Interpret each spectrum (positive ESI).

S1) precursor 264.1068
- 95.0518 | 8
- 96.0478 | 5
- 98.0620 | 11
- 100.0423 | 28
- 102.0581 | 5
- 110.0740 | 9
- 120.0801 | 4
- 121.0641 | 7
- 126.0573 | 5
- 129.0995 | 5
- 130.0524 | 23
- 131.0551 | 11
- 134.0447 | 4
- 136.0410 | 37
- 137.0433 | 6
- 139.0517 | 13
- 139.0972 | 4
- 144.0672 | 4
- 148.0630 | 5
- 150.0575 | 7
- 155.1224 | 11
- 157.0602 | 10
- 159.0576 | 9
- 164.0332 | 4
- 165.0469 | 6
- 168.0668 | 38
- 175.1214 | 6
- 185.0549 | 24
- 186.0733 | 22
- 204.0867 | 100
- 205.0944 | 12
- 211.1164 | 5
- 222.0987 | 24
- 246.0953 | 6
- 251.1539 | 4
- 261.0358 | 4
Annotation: Precursor loses C2H4O2 to 204.0867. Composition C10H18NO7+; not identified further. This scan alone may not settle the call. Retention time: 1.4 min.

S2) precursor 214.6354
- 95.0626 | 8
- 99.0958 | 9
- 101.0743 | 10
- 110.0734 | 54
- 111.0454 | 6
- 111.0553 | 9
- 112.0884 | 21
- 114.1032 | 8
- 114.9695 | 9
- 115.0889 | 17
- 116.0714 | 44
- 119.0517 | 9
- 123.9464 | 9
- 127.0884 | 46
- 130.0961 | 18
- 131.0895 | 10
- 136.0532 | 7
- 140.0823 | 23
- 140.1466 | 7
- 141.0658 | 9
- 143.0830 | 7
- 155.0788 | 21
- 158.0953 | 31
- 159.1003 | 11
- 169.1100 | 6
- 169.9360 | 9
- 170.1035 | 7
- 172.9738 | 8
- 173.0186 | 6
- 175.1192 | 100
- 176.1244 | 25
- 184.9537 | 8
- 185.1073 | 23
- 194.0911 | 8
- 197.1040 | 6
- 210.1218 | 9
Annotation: No formula scored well. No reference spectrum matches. Retention time: 1.5 min.

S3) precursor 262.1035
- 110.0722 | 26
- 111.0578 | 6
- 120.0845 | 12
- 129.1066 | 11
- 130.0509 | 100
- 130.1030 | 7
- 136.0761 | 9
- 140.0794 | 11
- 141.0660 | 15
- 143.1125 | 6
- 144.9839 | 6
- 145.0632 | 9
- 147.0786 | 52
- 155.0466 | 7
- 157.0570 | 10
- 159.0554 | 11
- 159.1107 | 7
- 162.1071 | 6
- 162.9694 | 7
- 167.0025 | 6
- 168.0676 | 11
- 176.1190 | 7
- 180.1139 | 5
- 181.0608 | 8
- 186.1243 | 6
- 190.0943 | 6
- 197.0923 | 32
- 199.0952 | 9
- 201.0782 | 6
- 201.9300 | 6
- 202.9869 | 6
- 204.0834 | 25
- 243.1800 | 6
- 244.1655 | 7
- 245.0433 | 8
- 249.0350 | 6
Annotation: Tentative composition C9H16N3O6+. This scan alone may not settle the call. Retention time: 1.5 min.

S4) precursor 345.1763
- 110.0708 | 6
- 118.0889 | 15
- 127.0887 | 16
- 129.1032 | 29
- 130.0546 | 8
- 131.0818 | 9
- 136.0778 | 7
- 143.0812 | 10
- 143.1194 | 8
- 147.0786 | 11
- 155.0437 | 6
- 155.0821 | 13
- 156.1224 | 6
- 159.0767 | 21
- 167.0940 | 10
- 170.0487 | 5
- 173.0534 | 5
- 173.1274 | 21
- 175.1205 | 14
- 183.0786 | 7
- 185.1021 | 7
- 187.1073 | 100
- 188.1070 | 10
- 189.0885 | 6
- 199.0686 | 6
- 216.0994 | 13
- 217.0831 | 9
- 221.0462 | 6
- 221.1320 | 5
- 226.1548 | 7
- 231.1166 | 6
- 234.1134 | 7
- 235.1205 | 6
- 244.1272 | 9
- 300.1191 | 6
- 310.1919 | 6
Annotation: Tentative composition C14H25N4O6+. Retention time: 1.6 min.

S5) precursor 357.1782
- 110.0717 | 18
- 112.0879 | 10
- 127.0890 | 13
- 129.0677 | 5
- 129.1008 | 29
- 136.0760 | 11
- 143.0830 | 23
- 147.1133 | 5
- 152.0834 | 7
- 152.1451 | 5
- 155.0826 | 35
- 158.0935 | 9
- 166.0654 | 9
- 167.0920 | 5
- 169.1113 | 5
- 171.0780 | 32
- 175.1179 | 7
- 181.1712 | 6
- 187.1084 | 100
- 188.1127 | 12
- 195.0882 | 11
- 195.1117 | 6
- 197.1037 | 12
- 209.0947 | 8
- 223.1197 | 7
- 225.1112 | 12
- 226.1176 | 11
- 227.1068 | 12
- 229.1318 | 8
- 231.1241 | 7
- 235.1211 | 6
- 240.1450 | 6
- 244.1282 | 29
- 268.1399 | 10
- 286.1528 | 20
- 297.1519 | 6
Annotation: By mass alone: 147.1133 C6H15N2O2+, 110.0717 C5H8N3+. No formula scored well. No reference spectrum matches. Retention time: 1.6 min.

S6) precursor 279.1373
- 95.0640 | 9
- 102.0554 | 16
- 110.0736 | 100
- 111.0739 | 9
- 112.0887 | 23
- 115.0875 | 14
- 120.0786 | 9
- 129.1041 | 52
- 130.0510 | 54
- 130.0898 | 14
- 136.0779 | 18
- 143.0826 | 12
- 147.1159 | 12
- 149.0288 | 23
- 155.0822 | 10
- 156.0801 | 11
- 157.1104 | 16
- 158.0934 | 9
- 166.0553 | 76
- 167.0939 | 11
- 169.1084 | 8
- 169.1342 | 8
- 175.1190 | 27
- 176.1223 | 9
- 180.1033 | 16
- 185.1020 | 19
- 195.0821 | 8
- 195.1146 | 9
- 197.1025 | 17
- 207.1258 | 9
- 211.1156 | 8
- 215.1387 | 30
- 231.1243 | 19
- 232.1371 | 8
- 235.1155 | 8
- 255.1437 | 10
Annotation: Tentative composition C11H23N2O4S+. Retention time: 1.6 min.
Ranked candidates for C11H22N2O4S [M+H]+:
- Ile-Met(O), CCC(C)C(N)C(=O)NC(CC[S+](C)[O-])C(=O)O (21%)
- CC(C)CC(N)C(=O)NC(CCS(C)=O)C(=O)O (6%)
- other (73%)

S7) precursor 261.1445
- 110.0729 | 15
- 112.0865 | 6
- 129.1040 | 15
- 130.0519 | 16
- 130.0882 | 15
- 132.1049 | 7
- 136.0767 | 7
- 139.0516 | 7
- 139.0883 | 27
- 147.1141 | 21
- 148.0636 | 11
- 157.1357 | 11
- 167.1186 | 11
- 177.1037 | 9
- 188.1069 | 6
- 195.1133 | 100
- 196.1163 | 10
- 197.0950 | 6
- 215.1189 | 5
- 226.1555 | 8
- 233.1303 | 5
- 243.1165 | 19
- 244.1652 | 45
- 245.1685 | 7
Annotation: Precursor loses C5H8O4 to 129.1040. By mass alone: 167.1186 C9H15N2O+, 112.0865 C5H10N3+. No formula scored well. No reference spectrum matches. Retention time: 1.6 min.

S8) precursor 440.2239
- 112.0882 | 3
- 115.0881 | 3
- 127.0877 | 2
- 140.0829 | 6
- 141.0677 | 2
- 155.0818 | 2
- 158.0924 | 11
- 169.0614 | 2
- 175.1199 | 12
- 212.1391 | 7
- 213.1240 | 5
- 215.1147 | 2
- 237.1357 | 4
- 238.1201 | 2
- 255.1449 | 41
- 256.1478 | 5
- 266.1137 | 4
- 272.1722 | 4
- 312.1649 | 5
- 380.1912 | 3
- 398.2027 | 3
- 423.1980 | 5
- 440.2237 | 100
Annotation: By mass alone: 169.0614 C7H9N2O3+, 158.0924 C6H12N3O2+, 127.0877 C6H11N2O+. Formula candidates: C18H30N7O6+, score 0.12. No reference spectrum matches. Retention time: 1.7 min.

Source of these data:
Acquired on: maXis
Run type: medium control
Medium: BHI liquid medium
Method: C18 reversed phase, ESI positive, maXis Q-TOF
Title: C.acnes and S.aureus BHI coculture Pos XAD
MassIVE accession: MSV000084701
